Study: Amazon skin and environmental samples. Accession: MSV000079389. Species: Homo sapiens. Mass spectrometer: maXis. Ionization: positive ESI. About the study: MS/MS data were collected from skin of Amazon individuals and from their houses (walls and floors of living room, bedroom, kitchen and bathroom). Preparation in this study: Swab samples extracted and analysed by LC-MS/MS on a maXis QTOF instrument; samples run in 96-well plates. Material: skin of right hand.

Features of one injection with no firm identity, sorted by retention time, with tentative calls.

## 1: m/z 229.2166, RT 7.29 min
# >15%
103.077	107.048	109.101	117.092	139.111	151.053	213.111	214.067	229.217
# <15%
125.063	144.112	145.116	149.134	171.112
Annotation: The ion is C14H29O2+.

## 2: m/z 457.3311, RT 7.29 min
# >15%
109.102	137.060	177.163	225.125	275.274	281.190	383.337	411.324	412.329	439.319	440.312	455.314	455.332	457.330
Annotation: The ion is C29H45O4+.

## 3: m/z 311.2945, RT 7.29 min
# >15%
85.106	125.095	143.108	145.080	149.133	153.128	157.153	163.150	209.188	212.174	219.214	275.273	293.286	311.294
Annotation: The ion is C20H39O2+. Some main peaks are unassigned, so the spectrum may be mixed.

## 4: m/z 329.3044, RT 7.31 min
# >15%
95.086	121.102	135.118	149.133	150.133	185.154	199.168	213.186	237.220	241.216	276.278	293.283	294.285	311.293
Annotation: Best ion formula, uncertain: C20H41O3+.

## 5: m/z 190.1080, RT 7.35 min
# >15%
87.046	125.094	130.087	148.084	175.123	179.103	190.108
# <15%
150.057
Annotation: Best ion formula, uncertain: C8H16NO4+.

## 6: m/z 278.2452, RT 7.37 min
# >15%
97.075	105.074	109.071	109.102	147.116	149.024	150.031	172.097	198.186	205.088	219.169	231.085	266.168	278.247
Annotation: Best ion formula, uncertain: C16H33NNaO+. This ion alone may not settle the call.

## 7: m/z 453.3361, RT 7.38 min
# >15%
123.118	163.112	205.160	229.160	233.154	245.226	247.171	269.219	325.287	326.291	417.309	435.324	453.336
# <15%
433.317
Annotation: The ion is C30H45O3+.

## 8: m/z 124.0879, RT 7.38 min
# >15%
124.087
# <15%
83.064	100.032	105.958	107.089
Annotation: Best ion formula, uncertain: C6H10N3+. This scan alone may not settle the call.

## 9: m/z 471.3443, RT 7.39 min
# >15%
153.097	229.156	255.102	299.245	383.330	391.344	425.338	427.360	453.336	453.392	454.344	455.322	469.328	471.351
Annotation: Neutral losses: CH2O2 to 425.338.

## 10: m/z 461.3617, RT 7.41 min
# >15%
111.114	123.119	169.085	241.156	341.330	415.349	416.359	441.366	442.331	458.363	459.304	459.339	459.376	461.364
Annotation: Best ion formula, uncertain: C29H49O4+. This scan alone may not settle the call. Some main peaks are unassigned, so the spectrum may be mixed.

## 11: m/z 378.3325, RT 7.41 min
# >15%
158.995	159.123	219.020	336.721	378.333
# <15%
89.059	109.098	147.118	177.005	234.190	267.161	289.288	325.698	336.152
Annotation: Best ion formula, uncertain: C22H45NNaO2+. This ion alone may not settle the call.

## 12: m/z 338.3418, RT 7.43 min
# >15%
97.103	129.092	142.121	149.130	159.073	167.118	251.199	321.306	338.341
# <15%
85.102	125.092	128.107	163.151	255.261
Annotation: Best ion formula, uncertain: C22H44NO+. This scan alone may not settle the call. Some main peaks are unassigned, so the spectrum may be mixed.

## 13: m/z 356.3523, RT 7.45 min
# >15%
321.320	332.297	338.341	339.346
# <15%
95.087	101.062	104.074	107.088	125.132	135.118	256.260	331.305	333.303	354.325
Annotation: Ion C22H46NO2+, likely [M+H]+ of C22H45NO2; structure open.
Peak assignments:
338.341 C22H44NO+ (loss of H2O)
125.132 C9H17+

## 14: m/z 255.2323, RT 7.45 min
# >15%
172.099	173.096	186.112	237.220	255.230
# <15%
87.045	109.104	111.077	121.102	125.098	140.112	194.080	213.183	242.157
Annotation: Ion C16H31O2+, likely [M+H]+ of C16H30O2; structure open. Some main peaks are unassigned, so the spectrum may be mixed.

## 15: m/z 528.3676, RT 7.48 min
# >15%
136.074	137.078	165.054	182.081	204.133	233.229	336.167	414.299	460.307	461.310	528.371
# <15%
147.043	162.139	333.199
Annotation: Best ion formula, uncertain: C32H50NO5+. This scan alone may not settle the call.
Peak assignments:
528.371 precursor
460.307 C27H42NO5+ (loss of C5H8)
414.299 C26H40NO3+ (loss of C6H10O2)
182.081 C9H12NO3+
165.054 C9H9O3+
147.043 C9H7O2+

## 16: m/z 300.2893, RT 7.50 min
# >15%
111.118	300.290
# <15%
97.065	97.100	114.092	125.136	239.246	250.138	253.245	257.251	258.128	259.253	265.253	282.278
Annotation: The ion is C18H38NO2+. This scan alone may not settle the call.

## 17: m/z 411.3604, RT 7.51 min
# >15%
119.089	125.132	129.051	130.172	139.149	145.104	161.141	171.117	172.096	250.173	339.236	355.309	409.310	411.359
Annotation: Best ion formula, uncertain: C29H47O+. This scan alone may not settle the call. Some main peaks are unassigned, so the spectrum may be mixed.

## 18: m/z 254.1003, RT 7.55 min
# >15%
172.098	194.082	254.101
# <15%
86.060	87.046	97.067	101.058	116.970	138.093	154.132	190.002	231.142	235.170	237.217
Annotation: Tentatively 2-[acetyl(2-acetyloxyethyl)amino]ethyl acetate, CC(=O)OCCN(CCOC(C)=O)C(C)=O (C10H17NO5, [M+Na]+). This scan alone may not settle the call.
Peak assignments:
254.101 precursor
194.082 C10H12NO3+ (loss of H5NaO2)
172.098 C8H14NO3+ (loss of C2H3NaO2)
86.060 C4H8NO+ (loss of C6H9NaO4)
Chance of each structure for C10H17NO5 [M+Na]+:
2-[acetyl(2-acetyloxyethyl)amino]ethyl acetate, CC(=O)OCCN(CCOC(C)=O)C(C)=O (0.59)
other (0.41)

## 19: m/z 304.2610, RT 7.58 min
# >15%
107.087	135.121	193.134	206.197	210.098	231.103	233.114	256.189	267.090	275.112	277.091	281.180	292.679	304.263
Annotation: The ion is C18H35NNaO+. This ion alone may not settle the call. Some main peaks are unassigned, so the spectrum may be mixed.

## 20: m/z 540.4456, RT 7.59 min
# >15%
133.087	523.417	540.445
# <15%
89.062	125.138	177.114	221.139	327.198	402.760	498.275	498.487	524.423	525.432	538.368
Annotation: Best ion formula, uncertain: C28H62NO8+. This scan alone may not settle the call.

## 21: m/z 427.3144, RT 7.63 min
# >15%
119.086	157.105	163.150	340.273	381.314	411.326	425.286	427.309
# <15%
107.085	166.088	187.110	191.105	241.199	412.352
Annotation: Small ions: 119.086 C9H11+.

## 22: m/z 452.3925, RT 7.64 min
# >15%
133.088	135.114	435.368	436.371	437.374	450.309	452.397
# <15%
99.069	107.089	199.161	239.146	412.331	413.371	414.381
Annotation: Best ion formula, uncertain: C24H54NO6+. This scan alone may not settle the call.

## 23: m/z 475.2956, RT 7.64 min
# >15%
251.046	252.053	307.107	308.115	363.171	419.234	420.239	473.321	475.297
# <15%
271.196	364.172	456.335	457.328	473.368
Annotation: Tentatively bis(2,4-ditert-butylphenyl) hydrogen phosphate, CC(C)(C)c1ccc(OP(=O)(O)Oc2ccc(C(C)(C)C)cc2C(C)(C)C)c(C(C)(C)C)c1 (C28H43O4P, [M+H]+). This scan alone may not settle the call.
Peak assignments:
475.297 precursor
419.234 C24H36O4P+ (loss of C4H8)
363.171 C20H28O4P+ (loss of C8H16)
307.107 C16H20O4P+ (loss of C12H24)
251.046 C12H12O4P+
Chance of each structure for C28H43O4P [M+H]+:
bis(2,4-ditert-butylphenyl) hydrogen phosphate, CC(C)(C)c1ccc(OP(=O)(O)Oc2ccc(C(C)(C)C)cc2C(C)(C)C)c(C(C)(C)C)c1 (0.53)
bis(3,5-ditert-butylphenyl) hydrogen phosphate, CC(C)(C)c1cc(OP(=O)(O)Oc2cc(C(C)(C)C)cc(C(C)(C)C)c2)cc(C(C)(C)C)c1 (0.03)
other (0.44)

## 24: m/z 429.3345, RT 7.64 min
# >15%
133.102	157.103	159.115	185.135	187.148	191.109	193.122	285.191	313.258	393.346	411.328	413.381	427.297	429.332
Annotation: Small ions: 133.102 C10H13+.

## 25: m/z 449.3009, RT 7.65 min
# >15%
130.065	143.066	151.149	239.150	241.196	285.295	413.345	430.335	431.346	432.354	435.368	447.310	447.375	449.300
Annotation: Small ions: 130.065 C9H8N+. Possible markers: 130.065 (indole methylene).

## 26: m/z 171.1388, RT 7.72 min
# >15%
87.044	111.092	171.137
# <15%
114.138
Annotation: The ion is C10H19O2+. This scan alone may not settle the call.

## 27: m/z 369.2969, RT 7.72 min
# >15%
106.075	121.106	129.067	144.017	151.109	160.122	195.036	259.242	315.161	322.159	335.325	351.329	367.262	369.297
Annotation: Best ion formula, uncertain: C20H42NaO4+. This ion alone may not settle the call.

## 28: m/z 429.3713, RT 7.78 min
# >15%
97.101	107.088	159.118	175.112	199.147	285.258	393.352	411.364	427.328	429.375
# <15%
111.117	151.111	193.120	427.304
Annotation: Best ion formula, uncertain: C29H49O2+.

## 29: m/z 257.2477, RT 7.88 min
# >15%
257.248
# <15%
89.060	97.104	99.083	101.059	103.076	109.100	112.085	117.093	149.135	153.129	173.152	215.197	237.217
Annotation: The ion is C16H33O2+.
